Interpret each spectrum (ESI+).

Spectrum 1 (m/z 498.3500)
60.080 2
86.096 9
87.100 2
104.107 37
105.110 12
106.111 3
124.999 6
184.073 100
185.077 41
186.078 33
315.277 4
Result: Small ions: 104.107 C5H14NO+, 86.096 C5H12N+. Retention time: 1095 s.

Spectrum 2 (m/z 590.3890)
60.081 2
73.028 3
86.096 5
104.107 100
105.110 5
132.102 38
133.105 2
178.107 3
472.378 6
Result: Formula candidates: C30H56NO10+ (score 0.76, explains 82%). If C30H56NO10+: fragments: 132.102 C6H14NO2+, 104.107 C5H14NO+, 86.096 C5H12N+. Retention time: 1073 s.

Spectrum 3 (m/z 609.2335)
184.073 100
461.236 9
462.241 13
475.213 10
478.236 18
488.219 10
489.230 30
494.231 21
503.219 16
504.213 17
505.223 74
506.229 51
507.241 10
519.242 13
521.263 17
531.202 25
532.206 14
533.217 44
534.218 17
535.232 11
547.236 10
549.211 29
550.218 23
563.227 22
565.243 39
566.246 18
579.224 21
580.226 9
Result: Precursor loses CH2O to 579.224, CO2 to 565.243, CH2O2 to 563.227, C2H4O2 to 549.211. Retention time: 1091 s.

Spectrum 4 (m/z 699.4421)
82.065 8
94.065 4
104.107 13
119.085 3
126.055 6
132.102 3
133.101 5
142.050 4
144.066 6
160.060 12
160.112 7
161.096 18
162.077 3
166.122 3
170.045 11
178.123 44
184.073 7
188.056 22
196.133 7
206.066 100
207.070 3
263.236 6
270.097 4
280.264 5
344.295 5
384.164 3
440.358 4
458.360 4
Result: Small ions: 170.045 C7H8NO4+, 160.112 C11H14N+, 160.060 C6H10NO4+, 144.066 C6H10NO3+, 133.101 C10H13+, 126.055 C6H8NO2+, 104.107 C5H14NO+, 82.065 C5H8N+. Retention time: 1097 s.

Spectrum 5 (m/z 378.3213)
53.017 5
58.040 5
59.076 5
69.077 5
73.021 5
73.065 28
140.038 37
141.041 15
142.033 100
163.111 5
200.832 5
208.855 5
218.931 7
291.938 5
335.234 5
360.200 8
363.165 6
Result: Best ion formula, uncertain: C20H44NO5+. A better scan would help confirm this. Retention time: 1078 s.

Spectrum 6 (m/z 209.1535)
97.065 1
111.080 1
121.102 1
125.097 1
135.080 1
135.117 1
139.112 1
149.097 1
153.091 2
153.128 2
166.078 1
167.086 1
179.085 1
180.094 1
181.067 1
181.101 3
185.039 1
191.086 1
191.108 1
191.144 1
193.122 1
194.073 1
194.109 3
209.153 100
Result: Composition C13H21O2+; not identified further. A better scan would help confirm this. Retention time: 1097 s.

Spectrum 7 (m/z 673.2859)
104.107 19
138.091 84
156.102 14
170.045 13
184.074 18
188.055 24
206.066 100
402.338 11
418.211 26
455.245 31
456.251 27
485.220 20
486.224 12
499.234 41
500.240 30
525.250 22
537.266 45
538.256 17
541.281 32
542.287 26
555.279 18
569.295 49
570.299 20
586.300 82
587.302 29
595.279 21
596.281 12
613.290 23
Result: Likely formula C36H40N4O9 ([M+H]+, ion C36H41N4O9+). A better scan would help confirm this. Confidence 0.70. Retention time: 1080 s.
Peak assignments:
  542.287 C32H38N4O4+•
  541.281 C32H37N4O4+
  486.224 C25H32N3O7+
  485.220 C30H31NO5+•
  455.245 C28H31N4O2+
  418.211 C25H28N3O3+
  206.066 C7H12NO6+
  188.055 C7H10NO5+
  170.045 C7H8NO4+
  156.102 C8H14NO2+
  138.091 C8H12NO+
  104.107 C5H14NO+

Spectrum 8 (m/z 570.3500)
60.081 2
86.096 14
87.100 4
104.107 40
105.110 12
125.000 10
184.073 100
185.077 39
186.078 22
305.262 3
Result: Small ions: 104.107 C5H14NO+, 86.096 C5H12N+. Retention time: 1075 s.

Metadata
Source given for the study: environmental samples
Mass spectrometer: Q Exactive
Preparation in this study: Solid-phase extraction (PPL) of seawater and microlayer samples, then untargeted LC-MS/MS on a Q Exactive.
Extract: solid-phase extraction (PPL)
Setting: seaspray mesocosm
Material: total organic matter
Dataset: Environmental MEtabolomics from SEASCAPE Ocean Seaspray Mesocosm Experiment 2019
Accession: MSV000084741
